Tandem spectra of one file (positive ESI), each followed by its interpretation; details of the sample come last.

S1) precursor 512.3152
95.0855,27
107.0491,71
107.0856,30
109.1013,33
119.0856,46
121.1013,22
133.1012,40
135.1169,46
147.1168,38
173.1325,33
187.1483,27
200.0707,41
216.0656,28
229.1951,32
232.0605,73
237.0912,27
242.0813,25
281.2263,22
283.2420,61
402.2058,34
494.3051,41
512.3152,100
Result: Ion formula probably C34H42NO3+. Confidence 0.57. Retention 8.3 min.
Fragment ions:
512.3152 C34H42NO3+ (precursor)
494.3051 C34H40NO2+ (H2O lost)
402.2058 C26H28NO3+
283.2420 C21H31+
281.2263 C21H29+
242.0813 C14H12NO3+
237.0912 C16H13O2+
229.1951 C17H25+
216.0656 C12H10NO3+
200.0707 C12H10NO2+
187.1483 C14H19+
173.1325 C13H17+
119.0856 C9H11+
109.1013 C8H13+
107.0856 C8H11+
107.0491 C7H7O+
95.0855 C7H11+

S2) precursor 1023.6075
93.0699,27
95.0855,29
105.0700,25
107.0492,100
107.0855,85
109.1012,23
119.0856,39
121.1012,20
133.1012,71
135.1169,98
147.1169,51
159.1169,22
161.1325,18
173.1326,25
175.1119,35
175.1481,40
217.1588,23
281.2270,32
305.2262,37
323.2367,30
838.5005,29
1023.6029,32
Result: Fragments with one fitting formula: 173.1326 C13H17+, 161.1325 C12H17+, 159.1169 C12H15+, 119.0856 C9H11+, 109.1012 C8H13+, 107.0855 C8H11+, 107.0492 C7H7O+, 105.0700 C8H9+, 95.0855 C7H11+, 93.0699 C7H9+. Retention 8.3 min.

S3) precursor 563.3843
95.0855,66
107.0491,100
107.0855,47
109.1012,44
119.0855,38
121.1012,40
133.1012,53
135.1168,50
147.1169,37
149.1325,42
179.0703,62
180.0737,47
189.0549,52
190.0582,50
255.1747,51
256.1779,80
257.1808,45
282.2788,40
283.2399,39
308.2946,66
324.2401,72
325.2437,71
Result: Fragments with one fitting formula: 149.1325 C11H17+, 119.0855 C9H11+, 109.1012 C8H13+, 107.0855 C8H11+, 107.0491 C7H7O+, 95.0855 C7H11+. Retention 8.3 min.

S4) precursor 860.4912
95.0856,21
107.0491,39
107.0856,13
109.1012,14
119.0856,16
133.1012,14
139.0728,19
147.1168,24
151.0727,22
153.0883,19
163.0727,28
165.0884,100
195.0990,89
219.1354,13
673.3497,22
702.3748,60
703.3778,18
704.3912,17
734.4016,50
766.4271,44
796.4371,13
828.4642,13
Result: Mass differences fit CH4O to 828.4642. Fragments with one fitting formula: 119.0856 C9H11+, 109.1012 C8H13+, 107.0856 C8H11+, 107.0491 C7H7O+, 95.0856 C7H11+. Retention 8.3 min.

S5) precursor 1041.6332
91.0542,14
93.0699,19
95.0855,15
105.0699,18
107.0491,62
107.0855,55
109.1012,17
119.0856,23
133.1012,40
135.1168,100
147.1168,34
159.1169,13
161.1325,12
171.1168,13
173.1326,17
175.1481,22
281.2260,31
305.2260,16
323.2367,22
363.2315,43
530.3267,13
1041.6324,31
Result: Fragments with one fitting formula: 173.1326 C13H17+, 171.1168 C13H15+, 161.1325 C12H17+, 159.1169 C12H15+, 119.0856 C9H11+, 109.1012 C8H13+, 107.0855 C8H11+, 107.0491 C7H7O+, 105.0699 C8H9+, 95.0855 C7H11+, 93.0699 C7H9+, 91.0542 C7H7+. Retention 8.4 min.

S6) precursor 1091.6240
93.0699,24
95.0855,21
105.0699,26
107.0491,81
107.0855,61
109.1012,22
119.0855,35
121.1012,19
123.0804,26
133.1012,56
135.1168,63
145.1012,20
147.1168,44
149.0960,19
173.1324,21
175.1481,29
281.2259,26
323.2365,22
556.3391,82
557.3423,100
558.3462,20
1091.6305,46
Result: Fragments with one fitting formula: 173.1324 C13H17+, 149.0960 C10H13O+, 145.1012 C11H13+, 123.0804 C8H11O+, 119.0855 C9H11+, 109.1012 C8H13+, 107.0855 C8H11+, 107.0491 C7H7O+, 105.0699 C8H9+, 95.0855 C7H11+, 93.0699 C7H9+. Retention 8.4 min.

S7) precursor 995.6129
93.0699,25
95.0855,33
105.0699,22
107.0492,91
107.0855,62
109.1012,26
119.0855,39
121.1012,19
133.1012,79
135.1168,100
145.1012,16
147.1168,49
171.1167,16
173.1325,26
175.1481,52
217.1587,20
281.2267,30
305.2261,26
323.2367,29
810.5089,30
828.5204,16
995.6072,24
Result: Fragments with one fitting formula: 173.1325 C13H17+, 171.1167 C13H15+, 145.1012 C11H13+, 119.0855 C9H11+, 109.1012 C8H13+, 107.0855 C8H11+, 107.0492 C7H7O+, 105.0699 C8H9+, 95.0855 C7H11+, 93.0699 C7H9+. Retention 8.4 min.

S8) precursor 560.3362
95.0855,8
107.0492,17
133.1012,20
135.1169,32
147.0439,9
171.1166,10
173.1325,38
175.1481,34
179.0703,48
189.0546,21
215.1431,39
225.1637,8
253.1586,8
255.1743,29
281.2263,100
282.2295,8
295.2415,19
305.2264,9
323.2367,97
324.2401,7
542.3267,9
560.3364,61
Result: Ion formula probably C35H46NO5+. This scan alone may not settle the call. Confidence 0.73. Retention 8.4 min.
Fragment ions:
560.3364 C35H46NO5+ (precursor)
542.3267 C35H44NO4+ (H2O lost)
323.2367 C23H31O+
305.2264 C23H29+
295.2415 C22H31+
281.2263 C21H29+
255.1743 C18H23O+
253.1586 C18H21O+
225.1637 C17H21+
215.1431 C15H19O+
189.0546 C11H9O3+
179.0703 C10H11O3+
175.1481 C13H19+
173.1325 C13H17+
171.1166 C13H15+
147.0439 C9H7O2+
107.0492 C7H7O+
95.0855 C7H11+

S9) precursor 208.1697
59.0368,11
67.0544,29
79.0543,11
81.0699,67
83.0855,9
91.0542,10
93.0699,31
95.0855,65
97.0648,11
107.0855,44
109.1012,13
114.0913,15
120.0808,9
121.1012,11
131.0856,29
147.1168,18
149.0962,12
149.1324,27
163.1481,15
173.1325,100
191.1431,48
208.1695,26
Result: A weak lead: FA 13:3 amide, C13H21NO, [M+H]+. Confidence 0.54. Retention 8.4 min.
Fragment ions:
208.1695 C13H22NO+ (precursor)
191.1431 C13H19O+ (NH3 lost)
173.1325 C13H17+ (H2O + NH3 lost)
163.1481 C12H19+ (CH3NO lost)
149.1324 C11H17+ (C2H5NO lost)
149.0962 C10H13O+ (C3H9N lost)
131.0856 C10H11+ (C3H11NO lost)
120.0808 C8H10N+ (C5H12O lost)
114.0913 C6H12NO+ (C7H10 lost)
109.1012 C8H13+ (C5H9NO lost)
107.0855 C8H11+
97.0648 C6H9O+
95.0855 C7H11+
93.0699 C7H9+
91.0542 C7H7+
83.0855 C6H11+
81.0699 C6H9+
79.0543 C6H7+
67.0544 C5H7+

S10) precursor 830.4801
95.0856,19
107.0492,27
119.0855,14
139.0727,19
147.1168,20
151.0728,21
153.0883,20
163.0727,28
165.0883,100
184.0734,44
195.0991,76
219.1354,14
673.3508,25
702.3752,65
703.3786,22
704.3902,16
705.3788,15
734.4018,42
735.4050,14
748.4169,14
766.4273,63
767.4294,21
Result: Fragments with one fitting formula: 119.0855 C9H11+, 107.0492 C7H7O+, 95.0856 C7H11+. Retention 8.4 min.

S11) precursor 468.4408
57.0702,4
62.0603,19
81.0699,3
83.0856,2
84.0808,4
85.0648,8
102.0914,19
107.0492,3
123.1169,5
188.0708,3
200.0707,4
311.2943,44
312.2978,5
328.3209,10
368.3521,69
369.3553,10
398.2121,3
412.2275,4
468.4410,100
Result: [M+H]+ of C29H57NO3; a weak lead is CCCCCCCCCCCCCCCCCC(=O)OCCN1C(C)(C)CC(O)CC1(C)C or something close to it. Likely class: Fatty Acyls. Confidence 0.70. Retention 8.2 min.
Fragment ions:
468.4410 C29H58NO3+ (precursor)
368.3521 C23H46NO2+
328.3209 C20H42NO2+
311.2943 C20H39O2+
123.1169 C9H15+
107.0492 C7H7O+
102.0914 C5H12NO+
85.0648 C5H9O+
84.0808 C5H10N+
81.0699 C6H9+
62.0603 C2H8NO+
57.0702 C4H9+
Possible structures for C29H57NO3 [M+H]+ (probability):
CCCCCCCCCCCCCCCCCC(=O)OCCN1C(C)(C)CC(O)CC1(C)C: 0.70
something else: 0.30

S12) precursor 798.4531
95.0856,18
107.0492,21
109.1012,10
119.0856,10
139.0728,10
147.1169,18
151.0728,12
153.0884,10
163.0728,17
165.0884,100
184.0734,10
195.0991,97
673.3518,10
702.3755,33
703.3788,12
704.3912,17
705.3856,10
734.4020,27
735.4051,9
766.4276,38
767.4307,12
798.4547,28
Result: Mass differences fit CH4O to 766.4276. Fragments with one fitting formula: 119.0856 C9H11+, 109.1012 C8H13+, 107.0492 C7H7O+, 95.0856 C7H11+. Retention 8.2 min.

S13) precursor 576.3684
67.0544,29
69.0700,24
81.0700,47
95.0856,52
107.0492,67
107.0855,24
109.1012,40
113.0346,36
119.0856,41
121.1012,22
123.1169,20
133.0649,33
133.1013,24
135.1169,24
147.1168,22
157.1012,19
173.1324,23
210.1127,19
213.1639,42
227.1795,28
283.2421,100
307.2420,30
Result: Tentative formulas, best first: C36H50NO5+ (score 0.76, explains 95%). If C36H50NO5+: fragments: 307.2420 C23H31+, 283.2421 C21H31+, 227.1795 C17H23+, 213.1639 C16H21+, 210.1127 C11H16NO3+, 173.1324 C13H17+, 157.1012 C12H13+, 133.0649 C9H9O+, 123.1169 C9H15+, 119.0856 C9H11+, 109.1012 C8H13+, 107.0855 C8H11+, 107.0492 C7H7O+, 95.0856 C7H11+, 81.0700 C6H9+, 69.0700 C5H9+, 67.0544 C5H7+. Retention 8.3 min.

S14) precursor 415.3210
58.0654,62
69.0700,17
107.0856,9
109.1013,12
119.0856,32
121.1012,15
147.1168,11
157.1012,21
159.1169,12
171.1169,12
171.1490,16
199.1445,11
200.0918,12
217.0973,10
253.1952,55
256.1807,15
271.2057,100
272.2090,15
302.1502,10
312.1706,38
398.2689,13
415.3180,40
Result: [M+H]+ of C27H42O3; best candidate, uncertain: diosgenin, CC1CCC2(OC1)OC1CC3C4CC=C5CC(O)CCC5(C)C4CCC3(C)C1C2C. Confidence 0.51. Retention 8.2 min.
Fragment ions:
415.3180 C27H43O3+ (precursor)
271.2057 C19H27O+
253.1952 C19H25+
171.1169 C13H15+
159.1169 C12H15+
157.1012 C12H13+
119.0856 C9H11+
109.1013 C8H13+
107.0856 C8H11+
69.0700 C5H9+
Possible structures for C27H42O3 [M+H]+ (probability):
diosgenin, CC1CCC2(OC1)OC1CC3C4CC=C5CC(O)CCC5(C)C4CCC3(C)C1C2C: 0.51
CC1CCC2(OC1)OC1CC3C4CC(O)C5CC=CCC5(C)C4CCC3(C)C1C2C: 0.05
Pseudodiosgenin, CC1=C(CCC(C)CO)OC2CC3C4CC=C5CC(O)CCC5(C)C4CCC3(C)C12: 0.04
something else: 0.40

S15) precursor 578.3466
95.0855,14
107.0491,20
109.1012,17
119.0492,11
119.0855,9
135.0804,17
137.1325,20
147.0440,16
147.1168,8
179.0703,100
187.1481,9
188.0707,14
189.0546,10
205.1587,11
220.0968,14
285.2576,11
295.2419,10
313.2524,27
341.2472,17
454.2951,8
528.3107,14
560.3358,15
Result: Ion formula probably C35H48NO6+. This ion alone may not settle the call. Confidence 0.50. Retention 8.4 min.
Fragment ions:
560.3358 C35H46NO5+ (H2O lost)
528.3107 C34H42NO4+ (CH6O2 lost)
454.2951 C28H40NO4+
341.2472 C23H33O2+
313.2524 C22H33O+
295.2419 C22H31+
285.2576 C21H33+
220.0968 C12H14NO3+
205.1587 C14H21O+
189.0546 C11H9O3+
188.0707 C11H10NO2+
187.1481 C14H19+
179.0703 C10H11O3+
147.0440 C9H7O2+
137.1325 C10H17+
135.0804 C9H11O+
119.0855 C9H11+
119.0492 C8H7O+
109.1012 C8H13+
107.0491 C7H7O+
95.0855 C7H11+

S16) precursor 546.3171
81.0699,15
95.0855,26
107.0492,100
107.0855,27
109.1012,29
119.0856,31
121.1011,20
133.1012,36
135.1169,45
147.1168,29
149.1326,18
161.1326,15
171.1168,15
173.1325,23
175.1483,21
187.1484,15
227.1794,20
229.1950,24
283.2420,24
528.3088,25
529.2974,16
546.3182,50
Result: Tentative formulas, best first: C29H44N3O7+ (score 0.66, explains 96%); C27H49NO8P+ (score 0.33, explains 96%). Top candidate: [M+H]+ of C29H43N3O7. If C29H44N3O7+: fragments: 528.3088 C29H42N3O6+, 283.2420 C21H31+, 229.1950 C17H25+, 227.1794 C17H23+, 187.1484 C14H19+, 175.1483 C13H19+, 173.1325 C13H17+, 171.1168 C13H15+, 161.1326 C12H17+, 149.1326 C11H17+, 119.0856 C9H11+, 109.1012 C8H13+, 107.0855 C8H11+, 107.0492 C7H7O+, 95.0855 C7H11+, 81.0699 C6H9+. Retention 8.4 min.

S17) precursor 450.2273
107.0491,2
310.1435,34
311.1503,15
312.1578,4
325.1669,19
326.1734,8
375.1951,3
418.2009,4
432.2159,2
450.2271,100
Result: Ion formula probably C27H32NO5+. Confidence 0.65. Retention 8.4 min.
Fragment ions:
450.2271 C27H32NO5+ (precursor)
432.2159 C27H30NO4+ (H2O lost)
418.2009 C26H28NO4+ (CH4O lost)
375.1951 C25H27O3+ (C2H5NO2 lost)
325.1669 C20H23NO3+•
310.1435 C19H20NO3+
107.0491 C7H7O+

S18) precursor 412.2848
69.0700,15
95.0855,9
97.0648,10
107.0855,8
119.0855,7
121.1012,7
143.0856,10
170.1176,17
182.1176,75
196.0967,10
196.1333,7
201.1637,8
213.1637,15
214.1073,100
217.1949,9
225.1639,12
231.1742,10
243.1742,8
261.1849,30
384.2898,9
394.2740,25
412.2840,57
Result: Ion formula C26H38NO3+; adduct and structure open. Likely class: Prenol lipids. Confidence 0.99. Retention 8.3 min.
Fragment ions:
412.2840 C26H38NO3+ (precursor)
394.2740 C26H36NO2+ (H2O lost)
384.2898 C25H38NO2+ (CO lost)
261.1849 C17H25O2+
243.1742 C17H23O+
231.1742 C16H23O+
225.1639 C17H21+
217.1949 C16H25+
213.1637 C16H21+
201.1637 C15H21+
196.1333 C11H18NO2+
196.0967 C10H14NO3+
182.1176 C10H16NO2+
170.1176 C9H16NO2+
143.0856 C11H11+
119.0855 C9H11+
107.0855 C8H11+
97.0648 C6H9O+
95.0855 C7H11+
69.0700 C5H9+

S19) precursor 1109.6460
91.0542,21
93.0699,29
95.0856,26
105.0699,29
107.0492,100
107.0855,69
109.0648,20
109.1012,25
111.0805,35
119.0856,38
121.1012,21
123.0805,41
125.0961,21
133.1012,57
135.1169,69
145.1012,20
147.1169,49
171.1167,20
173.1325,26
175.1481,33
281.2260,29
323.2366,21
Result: Ion formula probably C57H89N8O14+. This ion alone may not settle the call. Confidence 0.55. Retention 8.4 min.
Fragment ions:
323.2366 C23H31O+
281.2260 C21H29+
175.1481 C13H19+
173.1325 C13H17+
171.1167 C13H15+
145.1012 C11H13+
125.0961 C8H13O+
123.0805 C8H11O+
119.0856 C9H11+
111.0805 C7H11O+
109.1012 C8H13+
109.0648 C7H9O+
107.0855 C8H11+
107.0492 C7H7O+
105.0699 C8H9+
95.0856 C7H11+
93.0699 C7H9+
91.0542 C7H7+

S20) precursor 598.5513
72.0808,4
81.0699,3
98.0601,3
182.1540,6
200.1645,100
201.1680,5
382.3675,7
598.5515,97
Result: Ion formula probably C35H72N3O4+. Confidence 0.50. Retention 8.3 min.
Fragment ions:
598.5515 C35H72N3O4+ (precursor)
382.3675 C24H48NO2+
200.1645 C11H22NO2+
182.1540 C11H20NO+

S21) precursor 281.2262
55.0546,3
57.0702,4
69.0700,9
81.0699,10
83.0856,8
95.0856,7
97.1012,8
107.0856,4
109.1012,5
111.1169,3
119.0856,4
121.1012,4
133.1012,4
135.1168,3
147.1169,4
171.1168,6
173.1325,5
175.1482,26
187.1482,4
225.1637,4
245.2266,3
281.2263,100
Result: Ion formula probably C21H29+. Confidence 0.78. Retention 8.4 min.
Fragment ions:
281.2263 C21H29+ (precursor)
225.1637 C17H21+ (C4H8 lost)
187.1482 C14H19+ (C7H10 lost)
175.1482 C13H19+
173.1325 C13H17+
171.1168 C13H15+
119.0856 C9H11+
111.1169 C8H15+
109.1012 C8H13+
107.0856 C8H11+
97.1012 C7H13+
95.0856 C7H11+
83.0856 C6H11+
81.0699 C6H9+
69.0700 C5H9+
57.0702 C4H9+
55.0546 C4H7+

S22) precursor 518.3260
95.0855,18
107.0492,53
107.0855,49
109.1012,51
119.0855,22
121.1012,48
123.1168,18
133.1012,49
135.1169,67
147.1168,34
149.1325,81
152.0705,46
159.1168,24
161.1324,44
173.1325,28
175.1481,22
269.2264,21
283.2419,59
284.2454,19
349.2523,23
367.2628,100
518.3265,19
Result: Ion formula probably C33H44NO4+. This scan alone may not settle the call. Confidence 0.70. Retention 8.3 min.
Fragment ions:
518.3265 C33H44NO4+ (precursor)
367.2628 C25H35O2+
349.2523 C25H33O+
283.2419 C21H31+
269.2264 C20H29+
175.1481 C13H19+
173.1325 C13H17+
161.1324 C12H17+
159.1168 C12H15+
152.0705 C8H10NO2+
149.1325 C11H17+
123.1168 C9H15+
119.0855 C9H11+
109.1012 C8H13+
107.0855 C8H11+
107.0492 C7H7O+
95.0855 C7H11+

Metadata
Species: Alternaria
Acquired on: Q Exactive
This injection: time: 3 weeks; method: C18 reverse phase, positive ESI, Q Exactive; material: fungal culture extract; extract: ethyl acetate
Project: Chemical and Genetic Fungal Diversity
MassIVE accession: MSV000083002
